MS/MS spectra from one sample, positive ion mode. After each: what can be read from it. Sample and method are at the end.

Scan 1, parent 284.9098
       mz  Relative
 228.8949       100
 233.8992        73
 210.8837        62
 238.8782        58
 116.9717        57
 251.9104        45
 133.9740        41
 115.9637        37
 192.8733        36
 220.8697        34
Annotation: Reads as inorganic or metal-containing ion. Estimated probability 0.80. Retention 10.3 min.

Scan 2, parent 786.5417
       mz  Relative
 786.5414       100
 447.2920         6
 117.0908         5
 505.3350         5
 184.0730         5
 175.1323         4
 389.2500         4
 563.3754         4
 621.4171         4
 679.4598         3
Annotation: Likely the lipid PC O-36:6 (C44H78NO7P, [M+Na]+). Another ion of the same compound would help confirm this. Estimated probability 0.74. Retention 9.6 min.
Peaks:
  786.5414 precursor
  175.1323 C9H19O3+
  117.0908 C6H13O2+

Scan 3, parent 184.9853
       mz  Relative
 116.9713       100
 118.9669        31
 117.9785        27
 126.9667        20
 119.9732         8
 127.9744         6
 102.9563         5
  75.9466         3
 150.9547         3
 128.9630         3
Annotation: Reads as inorganic or metal-containing ion. Estimated probability 0.80. Retention 11.4 min.

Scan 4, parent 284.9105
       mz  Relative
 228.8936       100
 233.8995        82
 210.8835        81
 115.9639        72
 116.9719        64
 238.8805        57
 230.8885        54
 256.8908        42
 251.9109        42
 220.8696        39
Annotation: Reads as inorganic or metal-containing ion. Estimated probability 0.80. Retention 11.4 min.

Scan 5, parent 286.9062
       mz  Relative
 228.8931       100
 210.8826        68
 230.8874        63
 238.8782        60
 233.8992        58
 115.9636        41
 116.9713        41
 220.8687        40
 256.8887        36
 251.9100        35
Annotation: Reads as inorganic or metal-containing ion. Estimated probability 0.80. Retention 11.0 min.

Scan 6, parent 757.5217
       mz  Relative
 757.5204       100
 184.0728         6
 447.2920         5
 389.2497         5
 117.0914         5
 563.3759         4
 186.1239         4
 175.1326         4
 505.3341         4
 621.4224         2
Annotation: Tentative composition C42H75N2NaO6P+. Another ion of the same compound would help confirm this. Estimated probability 0.83. Retention 9.4 min.
Peaks:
  757.5204 precursor
  186.1239 C11H17NNa+
  175.1326 C9H19O3+
  117.0914 C6H13O2+

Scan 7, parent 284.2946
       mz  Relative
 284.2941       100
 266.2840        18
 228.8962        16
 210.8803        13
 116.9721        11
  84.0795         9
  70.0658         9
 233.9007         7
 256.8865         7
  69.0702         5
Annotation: Likely formula C18H37NO ([M+H]+, ion C18H38NO+). Retention 9.3 min.

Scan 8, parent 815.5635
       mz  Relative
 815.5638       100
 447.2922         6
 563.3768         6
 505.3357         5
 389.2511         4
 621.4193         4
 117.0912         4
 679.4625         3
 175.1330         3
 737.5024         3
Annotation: Tentative composition C46H81NaO8P+. Another ion of the same compound would help confirm this. Estimated probability 0.82. Retention 9.9 min.
Peaks:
  815.5638 precursor
  175.1330 C9H19O3+
  117.0912 C6H13O2+

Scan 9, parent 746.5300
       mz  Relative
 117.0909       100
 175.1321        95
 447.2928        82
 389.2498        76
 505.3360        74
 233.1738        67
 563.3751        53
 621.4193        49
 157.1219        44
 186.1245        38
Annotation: Ranked ion formulas (unconfirmed): C40H77NO9P+ (96% of fragment height). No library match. Retention 9.4 min.

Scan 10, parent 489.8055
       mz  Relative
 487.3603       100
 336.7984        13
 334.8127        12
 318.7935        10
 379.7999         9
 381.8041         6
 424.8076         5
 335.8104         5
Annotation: Reads as inorganic or metal-containing ion. Estimated probability 0.80. Retention 10.9 min.

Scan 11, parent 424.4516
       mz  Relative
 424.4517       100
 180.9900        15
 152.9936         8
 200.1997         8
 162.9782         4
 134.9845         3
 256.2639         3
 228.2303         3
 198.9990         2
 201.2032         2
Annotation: Ion formula C28H58NO+; adduct and structure open. This scan alone may not settle the call. Retention 10.9 min.

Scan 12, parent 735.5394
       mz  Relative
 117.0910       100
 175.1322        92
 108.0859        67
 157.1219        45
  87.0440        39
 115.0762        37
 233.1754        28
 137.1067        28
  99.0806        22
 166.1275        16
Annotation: Tentative composition C42H76N2O6P+. This scan alone may not settle the call. Estimated probability 0.85. Retention 9.4 min.
Peaks:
  175.1322 C9H19O3+
  157.1219 C9H17O2+
  137.1067 C8H13N2+
  117.0910 C6H13O2+
  115.0762 C6H11O2+
  99.0806 C6H11O+
  87.0440 C4H7O2+

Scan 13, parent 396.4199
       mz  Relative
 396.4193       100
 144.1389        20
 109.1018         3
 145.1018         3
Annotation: [M+H]+ of C26H53NO; probably N-octadecyloctanamide, CCCCCCCCCCCCCCCCCCNC(=O)CCCCCCC or a near isomer. Class: Fatty Acyls. This scan alone may not settle the call. Estimated probability 0.72. Retention 10.4 min.
Chance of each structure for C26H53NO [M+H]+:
  N-octadecyloctanamide, CCCCCCCCCCCCCCCCCCNC(=O)CCCCCCC: 72%
  none of these: 28%
Peaks:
  396.4193 precursor
  144.1389 C8H18NO+
  109.1018 C8H13+

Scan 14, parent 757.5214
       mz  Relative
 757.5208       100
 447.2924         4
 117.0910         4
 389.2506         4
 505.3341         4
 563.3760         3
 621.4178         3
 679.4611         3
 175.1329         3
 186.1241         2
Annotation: Tentative composition C42H75N2NaO6P+. Another ion of the same compound would help confirm this. Estimated probability 0.81. Retention 9.5 min.
Peaks:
  757.5208 precursor
  186.1241 C11H17NNa+
  175.1329 C9H19O3+
  117.0910 C6H13O2+

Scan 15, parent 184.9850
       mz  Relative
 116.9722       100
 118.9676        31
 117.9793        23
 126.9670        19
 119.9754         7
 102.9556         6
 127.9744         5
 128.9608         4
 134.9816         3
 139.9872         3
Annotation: Reads as inorganic or metal-containing ion. Estimated probability 0.80. Retention 11.5 min.

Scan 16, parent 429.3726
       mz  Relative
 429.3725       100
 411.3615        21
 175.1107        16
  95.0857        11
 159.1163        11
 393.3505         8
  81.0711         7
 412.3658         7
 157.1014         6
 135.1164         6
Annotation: [M+H]+ of C29H48O2; a weak lead is CCC(CCC(C)C1CCC2C3C(=O)C=C4CC(O)CCC4(C)C3CCC12C)C(C)C or something close to it. Estimated probability 0.51. Retention 9.4 min.
Chance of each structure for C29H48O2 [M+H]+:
  CCC(CCC(C)C1CCC2C3C(=O)C=C4CC(O)CCC4(C)C3CCC12C)C(C)C: 24%
  6alpha-hydroxystigmast-4-en-3-one, CCC(CCC(C)C1CCC2C3CC(O)C4=CC(=O)CCC4(C)C3CCC12C)C(C)C: 10%
  CCC(CCC(C)C1CCC2C3C(C=O)=C4CC(O)CCC4(C)C3CCC12C)C(C)C: 5%
  none of these: 61%
Peaks:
  429.3725 precursor
  411.3615 C29H47O+ (loss of H2O)
  393.3505 C29H45+ (loss of 2 H2O)
  175.1107 C12H15O+
  159.1163 C12H15+
  157.1014 C12H13+
  135.1164 C10H15+
  95.0857 C7H11+
  81.0711 C6H9+

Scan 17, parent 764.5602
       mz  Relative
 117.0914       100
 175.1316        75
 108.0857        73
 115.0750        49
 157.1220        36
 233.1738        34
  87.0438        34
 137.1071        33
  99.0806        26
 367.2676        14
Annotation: Tentative composition C44H79NO7P+. This scan alone may not settle the call. Estimated probability 0.74. Retention 9.6 min.
Peaks:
  233.1738 C12H25O4+
  175.1316 C9H19O3+
  157.1220 C9H17O2+
  117.0914 C6H13O2+
  115.0750 C6H11O2+
  99.0806 C6H11O+
  87.0438 C4H7O2+

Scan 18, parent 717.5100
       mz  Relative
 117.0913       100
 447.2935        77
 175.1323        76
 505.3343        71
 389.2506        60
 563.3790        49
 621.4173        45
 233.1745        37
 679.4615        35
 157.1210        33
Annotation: Ranked ion formulas (unconfirmed): C46H69O6+ (85% of fragment height); C38H73N2O8S+ (88% of fragment height). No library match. Retention 9.2 min.

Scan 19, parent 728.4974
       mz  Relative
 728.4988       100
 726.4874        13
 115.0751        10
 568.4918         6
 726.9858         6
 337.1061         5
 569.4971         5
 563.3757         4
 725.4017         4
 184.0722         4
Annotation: Ranked ion formulas (unconfirmed): C39H70NO11+ (82% of fragment height). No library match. Retention 9.4 min.

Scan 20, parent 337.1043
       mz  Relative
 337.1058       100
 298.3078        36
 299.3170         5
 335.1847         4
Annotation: Tentative composition C18H18NaO5+. This scan alone may not settle the call. Retention 9.0 min.

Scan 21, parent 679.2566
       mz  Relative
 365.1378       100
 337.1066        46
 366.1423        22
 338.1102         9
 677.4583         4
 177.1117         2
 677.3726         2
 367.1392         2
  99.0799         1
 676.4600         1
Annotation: Ranked ion formulas (unconfirmed): C33H43O15+ (88% of fragment height). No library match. Retention 8.9 min.

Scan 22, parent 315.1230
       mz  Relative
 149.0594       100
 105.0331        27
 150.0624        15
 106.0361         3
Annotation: [M+H]+ of C18H18O5; probably Diethylene glycol dibenzoate, O=C(OCCOCCOC(=O)c1ccccc1)c1ccccc1 or a near isomer. Estimated probability 0.89. Retention 10.0 min.
Chance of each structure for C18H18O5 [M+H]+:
  Diethylene glycol dibenzoate, O=C(OCCOCCOC(=O)c1ccccc1)c1ccccc1: 42%
  none of these: 58%
Peaks:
  149.0594 C9H9O2+
  105.0331 C7H5O+

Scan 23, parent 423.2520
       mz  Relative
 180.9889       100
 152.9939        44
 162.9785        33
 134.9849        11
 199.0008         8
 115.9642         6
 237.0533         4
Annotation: Tentatively dibutyl 2-dibutoxyphosphorylbutanedioate, CCCCOC(=O)CC(C(=O)OCCCC)P(=O)(OCCCC)OCCCC (C20H39O7P, [M+H]+). This scan alone may not settle the call. Estimated probability 0.58. Retention 10.6 min.
Chance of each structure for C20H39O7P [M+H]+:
  dibutyl 2-dibutoxyphosphorylbutanedioate, CCCCOC(=O)CC(C(=O)OCCCC)P(=O)(OCCCC)OCCCC: 58%
  none of these: 42%
Peaks:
  237.0533 C8H14O6P+
  180.9889 C4H6O6P+
  162.9785 C4H4O5P+
  152.9939 C3H6O5P+
  134.9849 C3H4O4P+

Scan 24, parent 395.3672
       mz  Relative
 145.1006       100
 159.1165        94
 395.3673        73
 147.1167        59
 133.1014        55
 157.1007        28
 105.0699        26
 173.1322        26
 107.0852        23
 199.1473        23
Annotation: Tentative composition C29H47+. Class: Steroids and steroid derivatives. Estimated probability 0.88. Retention 9.2 min.
Chance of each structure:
  Ikshusterol, CCC(CCC(C)C1CCC2C3C(O)C=C4CC(O)CCC4(C)C3CCC12C)C(C)C as [M+H-2H2O]+: 19%
  Stigmast-4-ene-3,6-diol, CCC(CCC(C)C1CCC2C3CC(O)C4=CC(O)CCC4(C)C3CCC12C)C(C)C as [M+H-2H2O]+: 4%
  CCC(CCC(C)C1CCC2C3C=CC4=CC=CCC4(C)C3CCC12C)C(C)C as [M+H]+: 4%
  none of these: 73%
Peaks:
  395.3673 precursor
  199.1473 C15H19+
  173.1322 C13H17+
  159.1165 C12H15+
  157.1007 C12H13+
  147.1167 C11H15+
  145.1006 C11H13+
  133.1014 C10H13+
  107.0852 C8H11+
  105.0699 C8H9+

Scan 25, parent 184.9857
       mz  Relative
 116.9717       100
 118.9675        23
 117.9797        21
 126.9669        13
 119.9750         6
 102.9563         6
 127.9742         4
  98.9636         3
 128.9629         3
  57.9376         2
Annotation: Reads as inorganic or metal-containing ion. Estimated probability 0.80. Retention 11.3 min.

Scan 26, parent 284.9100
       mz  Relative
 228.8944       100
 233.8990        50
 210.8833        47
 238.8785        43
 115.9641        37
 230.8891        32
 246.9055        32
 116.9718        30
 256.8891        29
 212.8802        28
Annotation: Reads as inorganic or metal-containing ion. Estimated probability 0.80. Retention 11.3 min.

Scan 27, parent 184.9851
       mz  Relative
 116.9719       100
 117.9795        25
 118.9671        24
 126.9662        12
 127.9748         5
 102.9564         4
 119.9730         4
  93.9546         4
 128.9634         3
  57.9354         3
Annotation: Reads as inorganic or metal-containing ion. Estimated probability 0.80. Retention 11.1 min.

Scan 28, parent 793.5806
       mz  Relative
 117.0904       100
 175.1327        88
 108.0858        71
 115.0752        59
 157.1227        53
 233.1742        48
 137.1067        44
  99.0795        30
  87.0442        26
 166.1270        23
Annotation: Fragments with one fitting formula: 87.0442 C4H7O2+. No confident formula. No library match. Retention 9.8 min.

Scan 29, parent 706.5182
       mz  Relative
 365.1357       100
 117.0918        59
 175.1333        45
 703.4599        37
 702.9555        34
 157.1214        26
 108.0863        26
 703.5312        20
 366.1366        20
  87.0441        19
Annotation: Tentative composition C41H73NO6P+. Another ion of the same compound would help confirm this. Retention 9.2 min.

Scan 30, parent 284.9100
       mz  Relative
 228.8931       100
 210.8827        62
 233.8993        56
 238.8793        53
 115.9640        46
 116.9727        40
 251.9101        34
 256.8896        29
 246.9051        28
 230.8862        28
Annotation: Reads as inorganic or metal-containing ion. Estimated probability 0.80. Retention 10.8 min.

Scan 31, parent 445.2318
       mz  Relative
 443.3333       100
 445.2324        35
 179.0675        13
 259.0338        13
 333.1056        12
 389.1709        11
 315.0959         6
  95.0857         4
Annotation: Tentative composition C20H39NaO7P+. Retention 9.7 min.

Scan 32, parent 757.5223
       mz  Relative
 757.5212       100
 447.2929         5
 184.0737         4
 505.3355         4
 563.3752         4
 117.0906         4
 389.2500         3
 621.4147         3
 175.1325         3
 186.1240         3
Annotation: Tentative composition C42H75N2NaO6P+. Another ion of the same compound would help confirm this. Estimated probability 0.85. Retention 9.4 min.
Peaks:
  757.5212 precursor
  186.1240 C11H17NNa+
  175.1325 C9H19O3+
  117.0906 C6H13O2+

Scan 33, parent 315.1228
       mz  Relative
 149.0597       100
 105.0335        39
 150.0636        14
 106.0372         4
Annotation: [M+H]+ of C18H18O5; probably Diethylene glycol dibenzoate, O=C(OCCOCCOC(=O)c1ccccc1)c1ccccc1 or a near isomer. Estimated probability 0.89. Retention 9.9 min.
Chance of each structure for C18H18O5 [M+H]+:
  Diethylene glycol dibenzoate, O=C(OCCOCCOC(=O)c1ccccc1)c1ccccc1: 42%
  none of these: 58%
Peaks:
  149.0597 C9H9O2+
  105.0335 C7H5O+

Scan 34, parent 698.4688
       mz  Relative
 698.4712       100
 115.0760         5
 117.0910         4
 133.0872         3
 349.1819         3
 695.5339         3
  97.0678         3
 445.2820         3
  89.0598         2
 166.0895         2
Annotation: Tentative composition C38H69NO8P+. This scan alone may not settle the call. Estimated probability 0.77. Retention 9.2 min.
Peaks:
  698.4712 precursor
  117.0910 C6H13O2+
  115.0760 C6H11O2+

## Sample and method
Species: Homo sapiens
Mass spectrometer: maXis
Preparation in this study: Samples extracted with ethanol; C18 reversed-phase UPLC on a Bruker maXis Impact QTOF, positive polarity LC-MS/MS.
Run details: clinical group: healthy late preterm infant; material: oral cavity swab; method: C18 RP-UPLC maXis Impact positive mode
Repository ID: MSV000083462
